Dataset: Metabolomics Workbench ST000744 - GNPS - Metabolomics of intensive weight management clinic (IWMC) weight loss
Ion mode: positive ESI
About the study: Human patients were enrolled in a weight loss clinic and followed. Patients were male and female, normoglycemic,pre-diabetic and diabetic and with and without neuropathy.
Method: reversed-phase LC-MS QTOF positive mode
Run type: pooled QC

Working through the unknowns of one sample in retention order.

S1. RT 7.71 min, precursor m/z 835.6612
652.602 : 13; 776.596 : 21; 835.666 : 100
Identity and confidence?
Ion C47H93N2NaO6P+, likely [M+Na]+ of C47H93N2O6P; structure open.
Peak formulas, by exact mass: 835.666 = C47H93N2NaO6P+ (precursor) | 776.596 = C44H84NNaO6P+ (C3H9N lost)

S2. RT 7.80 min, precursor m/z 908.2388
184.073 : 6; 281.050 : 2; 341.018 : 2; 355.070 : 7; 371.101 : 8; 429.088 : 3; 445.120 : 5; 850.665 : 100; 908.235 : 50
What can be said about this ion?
Likely siloxane background ion. This scan alone may not settle the call.

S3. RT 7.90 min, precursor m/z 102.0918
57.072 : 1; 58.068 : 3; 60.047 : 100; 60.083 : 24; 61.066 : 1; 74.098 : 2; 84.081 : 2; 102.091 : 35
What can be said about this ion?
Best ion formula, uncertain: C5H12NO+.

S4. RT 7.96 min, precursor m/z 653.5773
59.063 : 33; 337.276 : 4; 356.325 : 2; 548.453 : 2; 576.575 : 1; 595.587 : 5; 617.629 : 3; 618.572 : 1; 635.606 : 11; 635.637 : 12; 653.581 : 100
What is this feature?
Best ion formula, uncertain: C39H77N2O5+. This ion alone may not settle the call.

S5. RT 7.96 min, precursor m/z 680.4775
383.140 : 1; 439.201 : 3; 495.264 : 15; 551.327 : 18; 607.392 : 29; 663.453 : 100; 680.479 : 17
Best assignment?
[M+NH4]+ of C42H63O4P, probably Tris(2,4-di-tert-butylphenyl)phosphate, CC(C)(C)c1ccc(OP(=O)(Oc2ccc(C(C)(C)C)cc2C(C)(C)C)Oc2ccc(C(C)(C)C)cc2C(C)(C)C)c(C(C)(C)C)c1. Likely class: Organic phosphoric acids and derivatives.
Peak formulas, by exact mass: 680.479 = C42H67NO4P+ (precursor) | 663.453 = C42H64O4P+ (NH3 lost) | 607.392 = C38H56O4P+ (C4H11N lost) | 551.327 = C34H48O4P+ | 495.264 = C30H40O4P+
Structure candidates for C42H63O4P [M+NH4]+, most likely first: Tris(2,4-di-tert-butylphenyl)phosphate, CC(C)(C)c1ccc(OP(=O)(Oc2ccc(C(C)(C)C)cc2C(C)(C)C)Oc2ccc(C(C)(C)C)cc2C(C)(C)C)c(C(C)(C)C)c1 (0.73) | tris(3,5-ditert-butylphenyl) phosphate, CC(C)(C)c1cc(OP(=O)(Oc2cc(C(C)(C)C)cc(C(C)(C)C)c2)Oc2cc(C(C)(C)C)cc(C(C)(C)C)c2)cc(C(C)(C)C)c1 (0.04) | something else (0.23)

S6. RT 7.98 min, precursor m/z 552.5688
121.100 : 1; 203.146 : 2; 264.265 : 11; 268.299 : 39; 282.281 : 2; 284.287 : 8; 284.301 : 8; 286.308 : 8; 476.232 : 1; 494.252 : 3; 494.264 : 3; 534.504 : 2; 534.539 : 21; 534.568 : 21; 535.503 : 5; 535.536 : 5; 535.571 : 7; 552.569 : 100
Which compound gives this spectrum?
Best ion formula, uncertain: C36H74NO2+.

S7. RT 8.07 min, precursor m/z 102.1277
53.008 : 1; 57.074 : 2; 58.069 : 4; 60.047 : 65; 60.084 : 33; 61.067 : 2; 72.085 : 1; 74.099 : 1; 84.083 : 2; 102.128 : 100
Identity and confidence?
Best ion formula, uncertain: C6H16N+.

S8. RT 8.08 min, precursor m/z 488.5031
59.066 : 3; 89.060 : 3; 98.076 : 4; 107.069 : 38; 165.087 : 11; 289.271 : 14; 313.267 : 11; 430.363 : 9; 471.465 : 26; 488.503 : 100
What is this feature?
The ion is C30H66NO3+. This scan alone may not settle the call.

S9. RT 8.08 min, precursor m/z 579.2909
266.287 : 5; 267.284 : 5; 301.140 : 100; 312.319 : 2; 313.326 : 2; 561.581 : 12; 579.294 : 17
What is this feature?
Best ion formula, uncertain: C32H44NaO8+.
Peak formulas, by exact mass: 579.294 = C32H44NaO8+ (precursor) | 301.140 = C16H22NaO4+

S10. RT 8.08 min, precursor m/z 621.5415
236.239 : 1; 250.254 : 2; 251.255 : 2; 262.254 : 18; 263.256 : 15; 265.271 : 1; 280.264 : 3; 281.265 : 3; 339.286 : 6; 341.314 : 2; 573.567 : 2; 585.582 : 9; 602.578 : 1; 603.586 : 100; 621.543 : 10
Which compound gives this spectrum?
Best ion formula, uncertain: C39H73O5+. Some main peaks are unassigned, so the spectrum may be mixed.

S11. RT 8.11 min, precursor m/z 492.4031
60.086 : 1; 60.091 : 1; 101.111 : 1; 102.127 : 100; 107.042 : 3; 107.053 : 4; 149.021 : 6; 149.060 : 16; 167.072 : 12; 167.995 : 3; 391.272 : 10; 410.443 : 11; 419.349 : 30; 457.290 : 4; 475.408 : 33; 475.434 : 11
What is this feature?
Best ion formula, uncertain: C30H54NO4+.
Peak formulas, by exact mass: 419.349 = C27H47O3+ (C3H7NO lost) | 167.072 = C12H9N+• | 149.060 = C9H9O2+ | 102.127 = C6H16N+

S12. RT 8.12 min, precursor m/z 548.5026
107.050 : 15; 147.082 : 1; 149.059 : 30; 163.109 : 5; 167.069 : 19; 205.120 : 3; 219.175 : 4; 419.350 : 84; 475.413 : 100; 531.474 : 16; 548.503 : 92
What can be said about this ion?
Likely Irganox 1076, CCCCCCCCCCCCCCCCCCOC(=O)CCc1cc(C(C)(C)C)c(O)c(C(C)(C)C)c1 or a close isomer (C35H62O3, [M+NH4]+). Likely class: Fatty Acyls.
Peak formulas, by exact mass: 548.503 = C35H66NO3+ (precursor) | 531.474 = C35H63O3+ (NH3 lost) | 475.413 = C31H55O3+ (C4H11N lost) | 419.350 = C27H47O3+ | 149.059 = C9H9O2+ | 107.050 = C7H7O+
Structure candidates for C35H62O3 [M+NH4]+, most likely first: Irganox 1076, CCCCCCCCCCCCCCCCCCOC(=O)CCc1cc(C(C)(C)C)c(O)c(C(C)(C)C)c1 (0.77) | octadecyl 3-(2,3-ditert-butyl-4-hydroxyphenyl)propanoate, CCCCCCCCCCCCCCCCCCOC(=O)CCc1ccc(O)c(C(C)(C)C)c1C(C)(C)C (0.03) | something else (0.20)

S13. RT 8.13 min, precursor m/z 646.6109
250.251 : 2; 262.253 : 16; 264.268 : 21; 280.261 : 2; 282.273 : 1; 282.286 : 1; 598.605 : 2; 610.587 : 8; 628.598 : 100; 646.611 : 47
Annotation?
Best ion formula, uncertain: C42H80NO3+. This ion alone may not settle the call.

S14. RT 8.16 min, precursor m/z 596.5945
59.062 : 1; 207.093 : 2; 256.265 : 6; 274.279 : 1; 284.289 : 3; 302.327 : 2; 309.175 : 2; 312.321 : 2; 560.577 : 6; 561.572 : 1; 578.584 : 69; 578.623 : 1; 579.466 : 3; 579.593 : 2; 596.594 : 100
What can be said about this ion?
Best ion formula, uncertain: C38H78NO3+. This ion alone may not settle the call.
Peak formulas, by exact mass: 596.594 = C38H78NO3+ (precursor) | 578.584 = C38H76NO2+ (H2O lost) | 560.577 = C38H74NO+ (2 H2O lost)

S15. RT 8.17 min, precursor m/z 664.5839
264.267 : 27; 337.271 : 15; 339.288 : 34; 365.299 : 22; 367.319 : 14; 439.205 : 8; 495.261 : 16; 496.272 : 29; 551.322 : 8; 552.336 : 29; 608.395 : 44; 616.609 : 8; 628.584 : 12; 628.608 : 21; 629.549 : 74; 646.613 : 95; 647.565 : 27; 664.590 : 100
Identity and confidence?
The ion is C41H78NO5+. This scan alone may not settle the call.

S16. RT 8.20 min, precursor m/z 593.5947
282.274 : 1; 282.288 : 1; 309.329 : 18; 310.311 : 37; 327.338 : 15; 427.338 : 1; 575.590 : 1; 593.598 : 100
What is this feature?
Likely CCCCCCCCCCCCCCCCCC(=O)NCCNC(=O)CCCCCCCCCCCCCCCCC or a close isomer (C38H76N2O2, [M+H]+). Likely class: Fatty Acyls.
Peak formulas, by exact mass: 593.598 = C38H77N2O2+ (precursor) | 327.338 = C20H43N2O+ | 310.311 = C20H40NO+ | 309.329 = C20H41N2+
Structure candidates for C38H76N2O2 [M+H]+, most likely first: CCCCCCCCCCCCCCCCCC(=O)NCCNC(=O)CCCCCCCCCCCCCCCCC (0.75) | something else (0.25)

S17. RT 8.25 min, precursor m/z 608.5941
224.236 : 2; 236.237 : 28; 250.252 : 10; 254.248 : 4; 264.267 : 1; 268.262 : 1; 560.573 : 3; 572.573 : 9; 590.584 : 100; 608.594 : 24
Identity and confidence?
Tentatively the lipid Cer 39:1;O2 (C39H77NO3, [M+H]+).
Peak formulas, by exact mass: 608.594 = C39H78NO3+ (precursor) | 590.584 = C39H76NO2+ (H2O lost) | 572.573 = C39H74NO+ (2 H2O lost) | 250.252 = C17H32N+ | 236.237 = C16H30N+

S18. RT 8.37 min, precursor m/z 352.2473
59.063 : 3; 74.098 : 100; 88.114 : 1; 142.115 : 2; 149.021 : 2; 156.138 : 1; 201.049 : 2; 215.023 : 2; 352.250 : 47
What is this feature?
The ion is C20H34NO4+. This scan alone may not settle the call.

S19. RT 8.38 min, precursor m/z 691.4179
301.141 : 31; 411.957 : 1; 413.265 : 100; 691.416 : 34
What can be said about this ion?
The ion is C40H60NaO8+. This scan alone may not settle the call.
Peak formulas, by exact mass: 691.416 = C40H60NaO8+ (precursor) | 413.265 = C24H38NaO4+ | 301.141 = C16H22NaO4+

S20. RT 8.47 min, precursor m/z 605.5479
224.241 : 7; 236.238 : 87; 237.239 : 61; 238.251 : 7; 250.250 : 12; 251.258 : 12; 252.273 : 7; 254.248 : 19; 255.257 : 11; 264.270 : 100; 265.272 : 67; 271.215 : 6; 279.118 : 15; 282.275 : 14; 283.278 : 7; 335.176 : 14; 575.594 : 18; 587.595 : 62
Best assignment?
Best ion formula, uncertain: C39H73O4+. This ion alone may not settle the call.

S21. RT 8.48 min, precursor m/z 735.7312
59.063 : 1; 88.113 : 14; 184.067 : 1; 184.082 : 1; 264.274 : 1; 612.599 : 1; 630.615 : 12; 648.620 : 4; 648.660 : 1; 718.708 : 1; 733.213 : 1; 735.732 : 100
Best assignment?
Candidate ion formulas, none certain: C47H95N2O3+ 0.74. Assuming C47H95N2O3+: assigned ions: 718.708 C47H92NO3+, 88.113 C5H14N+. Precursor loses NH3 to 718.708.

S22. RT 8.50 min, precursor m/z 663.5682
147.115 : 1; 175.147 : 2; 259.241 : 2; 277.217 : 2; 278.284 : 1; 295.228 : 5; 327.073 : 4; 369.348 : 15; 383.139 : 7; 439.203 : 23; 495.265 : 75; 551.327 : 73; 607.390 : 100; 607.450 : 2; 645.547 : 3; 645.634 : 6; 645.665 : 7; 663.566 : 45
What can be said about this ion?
The ion is C45H75O3+. This scan alone may not settle the call.

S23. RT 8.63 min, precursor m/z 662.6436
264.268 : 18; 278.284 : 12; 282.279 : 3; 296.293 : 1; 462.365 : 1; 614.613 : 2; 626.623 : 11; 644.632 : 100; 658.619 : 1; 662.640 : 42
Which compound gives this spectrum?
Tentatively the lipid Cer 43:2;O2 (C43H83NO3, [M+H]+).
Peak formulas, by exact mass: 662.640 = C43H84NO3+ (precursor) | 644.632 = C43H82NO2+ (H2O lost) | 626.623 = C43H80NO+ (2 H2O lost) | 278.284 = C19H36N+ | 264.268 = C18H34N+

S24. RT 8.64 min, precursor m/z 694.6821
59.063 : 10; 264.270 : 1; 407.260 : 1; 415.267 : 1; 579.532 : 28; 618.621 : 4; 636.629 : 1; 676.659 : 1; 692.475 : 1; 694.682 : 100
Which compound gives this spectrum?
Likely inorganic or metal-containing ion.

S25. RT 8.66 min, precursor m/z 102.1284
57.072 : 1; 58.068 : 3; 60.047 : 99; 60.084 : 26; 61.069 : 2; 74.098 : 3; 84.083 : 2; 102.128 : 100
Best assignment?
Best ion formula, uncertain: C6H16N+. Some main peaks are unassigned, so the spectrum may be mixed.
